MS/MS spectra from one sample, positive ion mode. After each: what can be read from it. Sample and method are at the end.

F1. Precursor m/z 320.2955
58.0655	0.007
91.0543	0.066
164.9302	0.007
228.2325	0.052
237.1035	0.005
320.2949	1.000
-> Tentatively benzyl-(12-hydroxydodecyl)-dimethylazanium, C[N+](C)(CCCCCCCCCCCCO)Cc1ccccc1 or a related isomer (C21H38NO, [M]+). Class: Benzene and substituted derivatives. Estimated probability 0.61.
Peak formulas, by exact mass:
  58.0655 C3H8N+
  91.0543 C7H7+
  228.2325 C14H30NO+
  320.2949 precursor
Candidates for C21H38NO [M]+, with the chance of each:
  benzyl-(12-hydroxydodecyl)-dimethylazanium, C[N+](C)(CCCCCCCCCCCCO)Cc1ccccc1 (0.61)
  benzyl-(2-hydroxydodecyl)-dimethylazanium, CCCCCCCCCCC(O)C[N+](C)(C)Cc1ccccc1 (0.05)
  not listed (0.34)

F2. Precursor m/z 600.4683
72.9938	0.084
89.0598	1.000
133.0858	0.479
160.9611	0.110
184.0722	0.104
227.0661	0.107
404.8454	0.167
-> Tentatively Polidocanol, CCCCCCCCCCCCOCCOCCOCCOCCOCCOCCOCCOCCOCCO or a related isomer (C30H62O10, [M+NH4]+). Class: Organooxygen compounds. Estimated probability 0.50.
Peak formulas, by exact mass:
  89.0598 C4H9O2+
  133.0858 C6H13O3+
  184.0722 C9H12O4+•
Candidates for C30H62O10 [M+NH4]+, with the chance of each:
  Polidocanol, CCCCCCCCCCCCOCCOCCOCCOCCOCCOCCOCCOCCOCCO (0.50)
  CCCCCCOCCOCCOCCOCCOCCOCCOCCOCCOCCOCCCCCC (0.03)
  CCCCCCCOCCOCCOCCOCCOCCOCCOCCOCCOCCOCCCCC (0.03)
  not listed (0.44)

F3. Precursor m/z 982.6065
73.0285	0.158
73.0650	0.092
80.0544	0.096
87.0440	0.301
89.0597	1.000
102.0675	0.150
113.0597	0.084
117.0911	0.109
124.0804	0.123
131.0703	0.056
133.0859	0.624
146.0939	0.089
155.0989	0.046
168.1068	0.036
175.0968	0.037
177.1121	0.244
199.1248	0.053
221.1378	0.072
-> Small ions: 133.0859 C6H13O3+, 131.0703 C6H11O3+, 117.0911 C6H13O2+, 113.0597 C6H9O2+, 89.0597 C4H9O2+, 87.0440 C4H7O2+, 73.0650 C4H9O+, 73.0285 C3H5O2+. Possible markers: 133.0859 (polyethylene glycol unit), 89.0597 (polyethylene glycol unit).

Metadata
Source: Homo sapiens
MS platform: Thermo Q Exactive Orbitrap
Strain: LNCaP AI
Method: positive polarity, reversed-phase C18
Material: LNCaP AI cells
Extract: butanol-methanol (1:1)
Sample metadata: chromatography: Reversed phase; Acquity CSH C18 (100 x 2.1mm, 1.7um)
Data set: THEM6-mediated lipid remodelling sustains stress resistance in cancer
